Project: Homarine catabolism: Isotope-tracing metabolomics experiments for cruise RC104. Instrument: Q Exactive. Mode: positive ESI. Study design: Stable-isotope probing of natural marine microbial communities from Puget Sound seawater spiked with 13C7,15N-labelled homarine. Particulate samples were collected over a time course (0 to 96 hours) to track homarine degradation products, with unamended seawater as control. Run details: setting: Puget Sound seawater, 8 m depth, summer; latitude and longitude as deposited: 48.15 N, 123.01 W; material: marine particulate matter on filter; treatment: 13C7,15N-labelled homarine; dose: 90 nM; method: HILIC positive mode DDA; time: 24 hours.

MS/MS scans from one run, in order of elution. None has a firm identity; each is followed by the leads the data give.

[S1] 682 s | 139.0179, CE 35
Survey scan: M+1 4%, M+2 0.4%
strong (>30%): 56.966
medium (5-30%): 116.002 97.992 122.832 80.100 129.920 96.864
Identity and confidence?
Probably not a sample metabolite as such: calcium adduct ion, CaC4H7N2O+. A better scan would help confirm this. Confidence 0.91.

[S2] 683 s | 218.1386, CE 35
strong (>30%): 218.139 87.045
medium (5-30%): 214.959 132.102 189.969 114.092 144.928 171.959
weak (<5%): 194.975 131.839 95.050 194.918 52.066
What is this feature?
The ion is C10H20NO4+. A better scan would help confirm this. Confidence 0.97.
Fragment ions: 87.045 C4H7O2+; 95.050 C6H7O+; 114.092 C6H12NO+; 132.102 C6H14NO2+ (loss of C4H6O2); 218.139 precursor

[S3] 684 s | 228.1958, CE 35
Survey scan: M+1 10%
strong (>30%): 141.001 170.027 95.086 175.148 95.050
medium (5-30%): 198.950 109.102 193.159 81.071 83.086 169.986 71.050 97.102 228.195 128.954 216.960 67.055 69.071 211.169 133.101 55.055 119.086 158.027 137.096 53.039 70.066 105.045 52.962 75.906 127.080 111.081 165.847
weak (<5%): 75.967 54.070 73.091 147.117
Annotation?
The ion is C13H26NO2+. Confidence 1.00.
Fragment ions: 53.039 C4H5+; 55.055 C4H7+; 67.055 C5H7+; 69.071 C5H9+; 70.066 C4H8N+; 71.050 C4H7O+; 81.071 C6H9+; 83.086 C6H11+; 95.050 C6H7O+; 95.086 C7H11+; 97.102 C7H13+; 109.102 C8H13+; 111.081 C7H11O+; 119.086 C9H11+; 133.101 C10H13+ (loss of C3H13NO2); 147.117 C11H15+ (loss of C2H11NO2); 175.148 C13H19+ (loss of 2 H2O + NH3); 193.159 C13H21O+ (loss of H2O + NH3); 211.169 C13H23O2+ (loss of NH3); 228.195 precursor

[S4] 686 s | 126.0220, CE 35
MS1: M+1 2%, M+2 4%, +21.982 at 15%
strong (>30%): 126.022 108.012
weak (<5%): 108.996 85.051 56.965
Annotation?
Tentatively Taurine, NCCS(=O)(=O)O (C2H7NO3S, [M+H]+). Confidence 0.66.
Fragment ions: 108.012 C2H6NO2S+ (loss of H2O); 126.022 precursor
Chance of each structure for C2H7NO3S [M+H]+: Taurine, NCCS(=O)(=O)O: 0.66; none of these: 0.34

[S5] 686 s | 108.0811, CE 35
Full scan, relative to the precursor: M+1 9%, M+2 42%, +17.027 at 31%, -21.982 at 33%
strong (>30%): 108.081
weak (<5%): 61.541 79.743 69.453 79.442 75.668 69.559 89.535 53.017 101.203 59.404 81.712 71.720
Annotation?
Tentative composition C7H10N+. A better scan would help confirm this.

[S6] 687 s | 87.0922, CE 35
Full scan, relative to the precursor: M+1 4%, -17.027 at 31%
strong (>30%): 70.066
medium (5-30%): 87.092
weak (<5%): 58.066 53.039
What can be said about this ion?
Likely formula C4H10N2 ([M+H]+, ion C4H11N2+). Confidence 0.85.
Fragment ions: 70.066 C4H8N+ (loss of NH3); 87.092 precursor
Chance of each structure for C4H10N2 [M+H]+: 2-methylprop-1-ene-1,1-diamine, CC(C)=C(N)N: 0.11; 1-imino-2-methylpropan-2-amine, CC(C)(N)C=N: 0.04; but-3-ene-1,1-diamine, C=CCC(N)N: 0.04; 2-(methylideneamino)propan-2-amine, C=NC(C)(C)N: 0.04; pyrrolidin-3-amine, NC1CCNC1: 0.03; none of these: 0.74

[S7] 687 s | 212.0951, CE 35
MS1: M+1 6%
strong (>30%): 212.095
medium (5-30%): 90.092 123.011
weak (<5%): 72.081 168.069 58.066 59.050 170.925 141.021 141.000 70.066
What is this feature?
The ion is C7H18NO4S+. Class: Organic sulfonic acids and derivatives. Confidence 1.00.
Fragment ions: 58.066 C3H8N+; 59.050 C3H7O+; 70.066 C4H8N+; 72.081 C4H10N+; 90.092 C4H12NO+; 123.011 C3H7O3S+ (loss of C4H11NO); 141.021 C3H9O4S+ (loss of C4H9N); 168.069 C5H14NO3S+ (loss of C2H4O); 212.095 precursor
Chance of each structure for C7H17NO4S [M+H]+: C[N+](C)(CCO)CCCS(=O)(=O)[O-]: 0.30; none of these: 0.70

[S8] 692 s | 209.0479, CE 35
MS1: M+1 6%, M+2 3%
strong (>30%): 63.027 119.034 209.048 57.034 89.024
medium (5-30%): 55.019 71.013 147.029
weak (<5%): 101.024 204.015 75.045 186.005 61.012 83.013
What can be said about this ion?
Tentative composition C7H13O5S+. Confidence 0.85.
Fragment ions: 55.019 C3H3O+; 57.034 C3H5O+; 63.027 C2H7S+; 71.013 C3H3O2+; 89.024 C3H5O3+; 101.024 C4H5O3+; 119.034 C4H7O4+ (loss of C3H6OS); 147.029 C5H7O5+ (loss of C2H6S); 209.048 precursor
Chance of each structure for C7H13O5S [M]+: C[S+](C)CC(C(=O)O)C(O)C(=O)O (in silico): 0.09; C[S+](C)CC(O)C(O)C(=O)C(=O)O (in silico): 0.07; none of these: 0.84

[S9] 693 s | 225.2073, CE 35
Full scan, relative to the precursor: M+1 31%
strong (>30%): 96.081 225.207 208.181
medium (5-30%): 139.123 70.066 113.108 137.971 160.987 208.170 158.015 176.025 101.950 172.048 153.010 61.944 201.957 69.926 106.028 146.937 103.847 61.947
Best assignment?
Tentative composition C12H25N4+. This spectrum alone may not be enough to confirm it. Confidence 0.83.
Fragment ions: 70.066 C4H8N+; 96.081 C6H10N+; 113.108 C6H13N2+; 139.123 C8H15N2+ (loss of C4H10N2); 208.181 C12H22N3+ (loss of NH3); 225.207 precursor
Chance of each structure for C12H24N4 [M+H]+: CC1CC2NC(C)NC3NC(C)CC(N1)C23: 0.10; 5,12-dimethyl-1,4,8,11-tetrazacyclotetradeca-4,11-diene, CC1=NCCNCCC(C)=NCCNCC1: 0.08; CC1CC2NC(C)CC3NC(C)CC(N1)N32: 0.03; none of these: 0.79

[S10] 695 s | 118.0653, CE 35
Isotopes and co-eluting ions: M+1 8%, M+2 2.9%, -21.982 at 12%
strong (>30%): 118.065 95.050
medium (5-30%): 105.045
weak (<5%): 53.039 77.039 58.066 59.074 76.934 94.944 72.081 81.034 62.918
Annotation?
Tentative composition C8H8N+.

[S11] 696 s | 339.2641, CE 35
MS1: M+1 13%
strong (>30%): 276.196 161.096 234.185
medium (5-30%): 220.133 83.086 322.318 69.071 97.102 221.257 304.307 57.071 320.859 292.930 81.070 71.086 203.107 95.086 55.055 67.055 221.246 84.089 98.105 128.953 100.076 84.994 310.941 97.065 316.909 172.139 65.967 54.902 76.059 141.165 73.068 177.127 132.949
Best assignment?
Candidate ion formulas, none certain: C19H35N2O3+, score 0.56. Top candidate: [M+H]+ of C19H34N2O3. Under C19H35N2O3+: fragments: 276.196 C17H26NO2+, 234.185 C15H24NO+, 177.127 C12H17O+, 161.096 C11H13O+, 141.165 C10H21+, 100.076 C5H10NO+, 97.102 C7H13+, 97.065 C6H9O+, 95.086 C7H11+, 83.086 C6H11+, 81.070 C6H9+, 71.086 C5H11+, 69.071 C5H9+, 67.055 C5H7+, 57.071 C4H9+, 55.055 C4H7+.

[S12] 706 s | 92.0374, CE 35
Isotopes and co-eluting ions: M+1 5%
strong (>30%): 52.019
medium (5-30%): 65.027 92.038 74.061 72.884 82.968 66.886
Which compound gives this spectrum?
Mass differences fit HCN to 65.027.

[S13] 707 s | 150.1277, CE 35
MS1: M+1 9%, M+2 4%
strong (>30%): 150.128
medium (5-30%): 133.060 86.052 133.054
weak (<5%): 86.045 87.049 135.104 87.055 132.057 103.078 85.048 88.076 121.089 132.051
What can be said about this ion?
Tentative composition C10H16N+.

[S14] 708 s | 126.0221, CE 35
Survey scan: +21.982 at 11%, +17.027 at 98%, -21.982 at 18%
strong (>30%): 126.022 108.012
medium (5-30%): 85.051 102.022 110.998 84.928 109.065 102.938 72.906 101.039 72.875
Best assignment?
The ion is C2H8NO3S+. A better scan would help confirm this.

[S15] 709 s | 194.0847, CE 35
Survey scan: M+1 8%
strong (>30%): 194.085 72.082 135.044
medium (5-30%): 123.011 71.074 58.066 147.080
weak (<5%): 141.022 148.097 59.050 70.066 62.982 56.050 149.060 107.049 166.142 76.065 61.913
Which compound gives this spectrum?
Tentative composition C7H16NO3S+. Confidence 0.77.
Fragment ions: 58.066 C3H8N+; 59.050 C3H7O+; 72.082 C4H10N+; 123.011 C3H7O3S+ (loss of C4H9N); 148.097 C6H14NO3+ (loss of CH2S); 194.085 precursor

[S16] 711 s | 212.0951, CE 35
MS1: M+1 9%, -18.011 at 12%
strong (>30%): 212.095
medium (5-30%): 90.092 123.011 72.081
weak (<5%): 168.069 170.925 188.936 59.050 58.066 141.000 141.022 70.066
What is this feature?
The ion is C7H18NO4S+. Class: Organic sulfonic acids and derivatives. Confidence 1.00.
Fragment ions: 58.066 C3H8N+; 59.050 C3H7O+; 70.066 C4H8N+; 72.081 C4H10N+; 90.092 C4H12NO+; 123.011 C3H7O3S+ (loss of C4H11NO); 141.022 C3H9O4S+ (loss of C4H9N); 168.069 C5H14NO3S+ (loss of C2H4O); 212.095 precursor
Chance of each structure for C7H17NO4S [M+H]+: C[N+](C)(CCO)CCCS(=O)(=O)[O-]: 0.30; none of these: 0.70
